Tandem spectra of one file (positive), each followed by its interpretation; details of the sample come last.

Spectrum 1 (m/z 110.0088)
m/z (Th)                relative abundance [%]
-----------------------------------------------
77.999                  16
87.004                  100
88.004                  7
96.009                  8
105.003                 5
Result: Probably not a sample metabolite as such: magnesium adduct ion, MgC3H4NO2+. (p = 0.94). RT = 3.5 min

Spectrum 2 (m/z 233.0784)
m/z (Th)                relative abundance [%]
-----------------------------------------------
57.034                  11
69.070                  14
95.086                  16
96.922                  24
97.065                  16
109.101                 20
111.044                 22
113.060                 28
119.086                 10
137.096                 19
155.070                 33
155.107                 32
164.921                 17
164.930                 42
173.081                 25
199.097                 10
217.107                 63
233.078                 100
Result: Ion C11H14NaO4+, likely [M+Na]+ of C11H14O4; structure open. A better scan would help confirm this. (p = 0.79). RT = 3.5 min.
Candidates for C11H14O4 [M+Na]+, with the chance of each: COc1ccc(CCC(=O)O)cc1OC: 0.36; COc1ccc(OC)c(CCC(=O)O)c1: 0.03; methyl 2-(3,4-dimethoxyphenyl)acetate, COC(=O)Cc1ccc(OC)c(OC)c1: 0.03; something else: 0.58
Fragment ions: 233.078 precursor; 173.081 C8H13O4+ loss of C3HNa; 155.070 C8H11O3+ loss of C3H3NaO; 137.096 C9H13O+ loss of C2HNaO3; 119.086 C9H11+; 113.060 C6H9O2+; 111.044 C6H7O2+; 109.101 C8H13+; 97.065 C6H9O+; 95.086 C7H11+; 69.070 C5H9+; 57.034 C3H5O+

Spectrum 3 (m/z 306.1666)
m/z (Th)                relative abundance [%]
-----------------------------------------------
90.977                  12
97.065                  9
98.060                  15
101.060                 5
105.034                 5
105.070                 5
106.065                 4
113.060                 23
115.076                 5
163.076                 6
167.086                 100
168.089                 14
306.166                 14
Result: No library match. No formula scored well. Fragments with one fitting formula: 113.060 C6H9O2+, 105.070 C8H9+, 98.060 C5H8NO+, 97.065 C6H9O+. RT = 3.5 min

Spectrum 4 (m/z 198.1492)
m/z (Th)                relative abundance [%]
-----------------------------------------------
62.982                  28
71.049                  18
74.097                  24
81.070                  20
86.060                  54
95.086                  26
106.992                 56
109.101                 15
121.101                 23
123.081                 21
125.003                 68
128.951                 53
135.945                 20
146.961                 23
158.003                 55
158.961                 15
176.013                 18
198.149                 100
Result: The ion is C11H20NO2+. A better scan would help confirm this. RT = 3.6 min

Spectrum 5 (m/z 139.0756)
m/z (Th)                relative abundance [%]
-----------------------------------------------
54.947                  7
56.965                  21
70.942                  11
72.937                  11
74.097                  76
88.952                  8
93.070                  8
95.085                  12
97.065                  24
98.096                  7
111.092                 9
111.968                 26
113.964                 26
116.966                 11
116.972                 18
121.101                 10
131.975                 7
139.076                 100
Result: The ion is C8H11O2+. Possibly formed in the source. RT = 3.6 min

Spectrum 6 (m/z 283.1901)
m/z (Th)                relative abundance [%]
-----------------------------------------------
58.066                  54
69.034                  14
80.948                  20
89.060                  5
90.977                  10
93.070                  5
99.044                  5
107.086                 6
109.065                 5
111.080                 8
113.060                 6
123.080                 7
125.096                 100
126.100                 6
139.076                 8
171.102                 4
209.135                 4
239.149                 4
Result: Ion C16H27O4+, likely [M+H]+ of C16H26O4; structure open. A better scan would help confirm this. (p = 0.78). RT = 3.6 min.
Fragment ions: 171.102 C9H15O3+; 139.076 C8H11O2+; 125.096 C8H13O+; 123.080 C8H11O+; 113.060 C6H9O2+; 111.080 C7H11O+; 109.065 C7H9O+; 107.086 C8H11+; 99.044 C5H7O2+; 93.070 C7H9+; 69.034 C4H5O+

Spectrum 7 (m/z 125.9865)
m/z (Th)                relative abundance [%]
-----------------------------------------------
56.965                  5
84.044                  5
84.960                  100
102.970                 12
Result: Probably not a sample metabolite as such: calcium adduct ion, CaC3H4NO2+. (p = 0.65). RT = 3.6 min

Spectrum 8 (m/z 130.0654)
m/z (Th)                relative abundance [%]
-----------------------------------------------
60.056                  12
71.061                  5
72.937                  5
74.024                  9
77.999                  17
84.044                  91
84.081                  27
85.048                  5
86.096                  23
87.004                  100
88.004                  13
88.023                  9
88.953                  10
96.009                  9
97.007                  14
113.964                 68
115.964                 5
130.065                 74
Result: Tentative composition C9H8N+. Possibly formed in the source. Some main peaks are unassigned, so the spectrum may be mixed. RT = 3.6 min

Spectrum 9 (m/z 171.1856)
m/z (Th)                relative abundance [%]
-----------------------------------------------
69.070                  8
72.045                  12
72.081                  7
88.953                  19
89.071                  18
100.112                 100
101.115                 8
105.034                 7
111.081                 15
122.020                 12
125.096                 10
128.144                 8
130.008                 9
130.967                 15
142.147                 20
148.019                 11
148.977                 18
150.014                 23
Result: Ion C10H23N2+, likely [M+H]+ of C10H22N2; structure open. Some main peaks are unassigned, so the spectrum may be mixed. RT = 3.6 min

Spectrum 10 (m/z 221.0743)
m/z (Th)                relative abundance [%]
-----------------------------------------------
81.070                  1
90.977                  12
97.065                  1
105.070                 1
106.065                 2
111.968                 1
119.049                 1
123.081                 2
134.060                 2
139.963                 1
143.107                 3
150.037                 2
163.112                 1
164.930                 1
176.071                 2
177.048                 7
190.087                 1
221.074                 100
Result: Tentative composition C11H13N2OS+. The call may need more than this one scan. RT = 3.6 min

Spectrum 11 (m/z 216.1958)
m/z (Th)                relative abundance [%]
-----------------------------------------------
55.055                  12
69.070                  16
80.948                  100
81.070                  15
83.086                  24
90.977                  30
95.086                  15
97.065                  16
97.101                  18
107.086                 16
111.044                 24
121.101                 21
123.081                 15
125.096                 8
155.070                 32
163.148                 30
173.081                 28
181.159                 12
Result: Ion C12H26NO2+, likely [M+NH4]+ of C12H22O2; structure open. RT = 3.6 min

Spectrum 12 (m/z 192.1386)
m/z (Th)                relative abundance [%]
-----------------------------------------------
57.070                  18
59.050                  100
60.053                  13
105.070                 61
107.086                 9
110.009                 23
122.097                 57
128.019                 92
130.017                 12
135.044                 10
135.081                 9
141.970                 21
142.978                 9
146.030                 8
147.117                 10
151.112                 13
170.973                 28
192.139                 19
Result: Ion C12H18NO+, likely [M+H]+ of C12H17NO; structure open. (p = 0.85). RT = 3.6 min.
Candidates for C12H17NO [M+H]+, with the chance of each: N-Phenethylisobutyramide, CC(C)C(=O)NCCc1ccccc1: 0.07; C4 0 N-Acyl 2-phenylethylamine, CCCC(=O)NCCc1ccccc1: 0.04; something else: 0.89
Fragment ions: 192.139 precursor; 151.112 C10H15O+ loss of C2H3N; 147.117 C11H15+ loss of CH3NO; 135.081 C9H11O+ loss of C3H7N; 122.097 C8H12N+ loss of C4H6O; 107.086 C8H11+ loss of C4H7NO; 105.070 C8H9+ loss of C4H9NO; 59.050 C3H7O+; 57.070 C4H9+

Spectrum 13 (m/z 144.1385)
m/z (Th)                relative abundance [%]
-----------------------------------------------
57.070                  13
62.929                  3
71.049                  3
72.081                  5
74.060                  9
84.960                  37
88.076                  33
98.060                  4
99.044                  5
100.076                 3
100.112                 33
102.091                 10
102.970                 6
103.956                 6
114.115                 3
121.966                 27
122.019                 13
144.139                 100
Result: Ion C8H18NO+, likely [M+H]+ of C8H17NO; structure open. (p = 0.89). RT = 3.6 min.
Fragment ions: 144.139 precursor; 102.091 C5H12NO+ loss of C3H6; 100.112 C6H14N+ loss of C2H4O; 100.076 C5H10NO+ loss of C3H8; 88.076 C4H10NO+ loss of C4H8; 74.060 C3H8NO+ loss of C5H10; 72.081 C4H10N+ loss of C4H8O; 71.049 C4H7O+ loss of C4H11N; 57.070 C4H9+ loss of C4H9NO

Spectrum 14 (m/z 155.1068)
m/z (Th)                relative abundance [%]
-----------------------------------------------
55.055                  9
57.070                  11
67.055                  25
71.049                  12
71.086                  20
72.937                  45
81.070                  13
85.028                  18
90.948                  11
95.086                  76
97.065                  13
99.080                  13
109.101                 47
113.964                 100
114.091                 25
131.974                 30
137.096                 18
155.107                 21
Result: The ion is C9H15O2+. (p = 1.00). RT = 3.6 min.
Candidates, with the chance of each: 5-pentyl-3H-furan-2-one, CCCCCC1=CCC(=O)O1 as [M+H]+: 0.10; 4-oxononanoic acid, CCCCCC(=O)CCC(=O)O as [M+H-H2O]+: 0.06; something else: 0.84
Fragment ions: 155.107 precursor; 137.096 C9H13O+ loss of H2O; 109.101 C8H13+ loss of CH2O2; 99.080 C6H11O+ loss of C3H4O; 97.065 C6H9O+ loss of C3H6O; 95.086 C7H11+ loss of C2H4O2; 85.028 C4H5O2+ loss of C5H10; 81.070 C6H9+ loss of C3H6O2; 71.086 C5H11+ loss of C4H4O2; 71.049 C4H7O+ loss of C5H8O; 67.055 C5H7+ loss of C4H8O2; 57.070 C4H9+ loss of C5H6O2; 55.055 C4H7+

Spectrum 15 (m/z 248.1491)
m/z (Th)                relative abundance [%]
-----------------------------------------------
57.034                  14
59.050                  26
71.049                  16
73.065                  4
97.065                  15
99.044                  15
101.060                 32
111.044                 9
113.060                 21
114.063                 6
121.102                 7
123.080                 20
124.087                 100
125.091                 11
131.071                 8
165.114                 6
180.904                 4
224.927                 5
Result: Ion C11H22NO5+, likely [M+NH4]+ of C11H18O5; structure open. A better scan would help confirm this. (p = 0.84). RT = 3.7 min.
Fragment ions: 131.071 C6H11O3+; 123.080 C8H11O+; 121.102 C9H13+; 113.060 C6H9O2+; 111.044 C6H7O2+; 101.060 C5H9O2+; 99.044 C5H7O2+; 97.065 C6H9O+; 73.065 C4H9O+; 71.049 C4H7O+; 59.050 C3H7O+; 57.034 C3H5O+

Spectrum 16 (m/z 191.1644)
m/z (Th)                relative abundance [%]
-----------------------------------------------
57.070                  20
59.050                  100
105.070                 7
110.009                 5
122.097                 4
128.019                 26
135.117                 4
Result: Ion C10H23O3+, likely [M+H]+ of C10H22O3; structure open. (p = 0.89). RT = 3.7 min.
Candidates for C10H22O3 [M+H]+, with the chance of each: 1-(1-butoxypropan-2-yloxy)propan-2-ol, CCCCOCC(C)OCC(C)O: 0.27; 2-(2-butoxypropoxy)propan-1-ol, CCCCOC(C)COC(C)CO: 0.05; 3-(3-butoxypropoxy)propan-1-ol, CCCCOCCCOCCCO (in silico): 0.03; 1-(2-butoxypropoxy)propan-2-ol, CCCCOC(C)COCC(C)O: 0.03; something else: 0.62
Fragment ions: 59.050 C3H7O+; 57.070 C4H9+

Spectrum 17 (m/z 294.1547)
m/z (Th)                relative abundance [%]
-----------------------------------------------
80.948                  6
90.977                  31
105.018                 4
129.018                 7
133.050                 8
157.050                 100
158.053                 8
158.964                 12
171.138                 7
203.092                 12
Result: [M+NH4]+ of C12H20O7, probably Triethyl citrate, CCOC(=O)CC(O)(CC(=O)OCC)C(=O)OCC. (p = 0.88). RT = 3.7 min.
Candidates for C12H20O7 [M+NH4]+, with the chance of each: Triethyl citrate, CCOC(=O)CC(O)(CC(=O)OCC)C(=O)OCC: 0.88; something else: 0.12
Fragment ions: 203.092 C9H15O5+ loss of C3H9NO2; 171.138 C10H19O2+; 157.050 C7H9O4+; 133.050 C5H9O4+; 129.018 C5H5O4+; 105.018 C3H5O4+

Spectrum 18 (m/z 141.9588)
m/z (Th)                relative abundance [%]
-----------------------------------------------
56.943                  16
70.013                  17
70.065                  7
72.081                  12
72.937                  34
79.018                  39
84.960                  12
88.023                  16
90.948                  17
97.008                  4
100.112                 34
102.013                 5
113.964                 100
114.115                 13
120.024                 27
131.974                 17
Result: Probably not a sample metabolite as such: iron adduct ion, FeC3H4NO2+. (p = 0.97). RT = 3.7 min

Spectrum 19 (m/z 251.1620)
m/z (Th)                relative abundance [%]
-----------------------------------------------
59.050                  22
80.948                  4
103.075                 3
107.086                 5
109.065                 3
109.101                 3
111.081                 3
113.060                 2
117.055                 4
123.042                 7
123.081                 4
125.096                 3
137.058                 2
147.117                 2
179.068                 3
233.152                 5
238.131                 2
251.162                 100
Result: Tentative composition C13H24NaO3+. (p = 0.68). RT = 3.7 min.
Fragment ions: 251.162 precursor; 233.152 C13H22NaO2+ loss of H2O; 179.068 C8H12NaO3+ loss of C5H12; 147.117 C11H15+; 137.058 C6H10NaO2+; 125.096 C8H13O+; 123.081 C8H11O+; 123.042 C5H8NaO2+; 117.055 C5H9O3+; 113.060 C6H9O2+; 111.081 C7H11O+; 109.101 C8H13+; 109.065 C7H9O+; 107.086 C8H11+; 103.075 C5H11O2+; 59.050 C3H7O+

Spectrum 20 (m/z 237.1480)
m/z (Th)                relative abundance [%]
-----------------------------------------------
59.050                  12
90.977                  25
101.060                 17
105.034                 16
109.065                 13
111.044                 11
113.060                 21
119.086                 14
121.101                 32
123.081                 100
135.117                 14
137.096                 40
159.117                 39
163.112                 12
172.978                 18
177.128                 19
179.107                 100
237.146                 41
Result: Ion C14H21O3+, likely [M+H]+ of C14H20O3; structure open. (p = 0.75). RT = 3.7 min.
Candidates for C14H20O3 [M+H]+, with the chance of each: CC(=O)C=C(C)C12OOC(C=C1C)CC2(C)C: 0.47; CC(=O)C=C(C)C12OC1(C)C1OC1CC2(C)C: 0.12; 4-[5-(4-oxopentan-2-yl)furan-2-yl]pentan-2-one, CC(=O)CC(C)c1ccc(C(C)CC(C)=O)o1: 0.10; something else: 0.31
Fragment ions: 237.146 precursor; 179.107 C11H15O2+ loss of C3H6O; 177.128 C12H17O+ loss of C2H4O2; 163.112 C11H15O+ loss of C3H6O2; 159.117 C12H15+ loss of C2H6O3; 137.096 C9H13O+; 135.117 C10H15+; 123.081 C8H11O+; 121.101 C9H13+; 119.086 C9H11+; 113.060 C6H9O2+; 111.044 C6H7O2+; 109.065 C7H9O+; 105.034 C7H5O+; 101.060 C5H9O2+; 59.050 C3H7O+

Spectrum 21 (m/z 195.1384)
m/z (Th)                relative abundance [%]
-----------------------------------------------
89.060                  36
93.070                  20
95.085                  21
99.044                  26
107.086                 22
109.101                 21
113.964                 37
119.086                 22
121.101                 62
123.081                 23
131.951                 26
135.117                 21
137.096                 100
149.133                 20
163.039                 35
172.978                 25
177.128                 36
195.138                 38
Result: Ion C12H19O2+, likely [M+H]+ of C12H18O2; structure open. (p = 0.79). RT = 3.7 min.
Fragment ions: 195.138 precursor; 177.128 C12H17O+ loss of H2O; 149.133 C11H17+ loss of CH2O2; 137.096 C9H13O+ loss of C3H6O; 135.117 C10H15+ loss of C2H4O2; 123.081 C8H11O+ loss of C4H8O; 121.101 C9H13+ loss of C3H6O2; 119.086 C9H11+ loss of C3H8O2; 109.101 C8H13+ loss of C4H6O2; 107.086 C8H11+ loss of C4H8O2; 99.044 C5H7O2+ loss of C7H12; 95.085 C7H11+; 93.070 C7H9+

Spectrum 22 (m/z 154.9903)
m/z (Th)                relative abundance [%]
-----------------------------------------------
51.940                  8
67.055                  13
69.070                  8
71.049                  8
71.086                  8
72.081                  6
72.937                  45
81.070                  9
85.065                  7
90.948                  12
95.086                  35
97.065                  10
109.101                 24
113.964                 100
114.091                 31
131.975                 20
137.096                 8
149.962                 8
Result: Probably not a sample metabolite as such: iron adduct ion, FeC4H7N2O+. (p = 0.96). RT = 3.7 min

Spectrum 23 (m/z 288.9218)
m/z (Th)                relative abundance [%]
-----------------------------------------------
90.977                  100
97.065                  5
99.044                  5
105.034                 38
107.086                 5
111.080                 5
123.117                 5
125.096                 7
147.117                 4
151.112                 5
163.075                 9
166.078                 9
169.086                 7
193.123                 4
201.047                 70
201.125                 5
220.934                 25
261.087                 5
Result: Likely inorganic or metal-containing ion. A better scan would help confirm this. (p = 0.78). RT = 3.7 min

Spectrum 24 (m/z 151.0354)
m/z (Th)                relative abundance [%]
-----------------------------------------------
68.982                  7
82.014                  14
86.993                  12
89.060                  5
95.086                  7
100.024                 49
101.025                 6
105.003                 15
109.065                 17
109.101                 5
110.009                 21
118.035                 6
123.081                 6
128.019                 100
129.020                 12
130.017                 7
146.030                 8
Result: Probably not a sample metabolite as such: magnesium adduct ion, MgC5H7N2O2+. (p = 0.79). RT = 3.7 min

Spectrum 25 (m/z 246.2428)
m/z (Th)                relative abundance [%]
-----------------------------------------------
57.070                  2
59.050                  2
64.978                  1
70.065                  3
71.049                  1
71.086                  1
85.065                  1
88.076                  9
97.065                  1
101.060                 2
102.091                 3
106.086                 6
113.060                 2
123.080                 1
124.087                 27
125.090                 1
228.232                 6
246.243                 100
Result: The ion is C14H32NO2+. RT = 3.7 min

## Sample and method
Sample: blank injection
Accession: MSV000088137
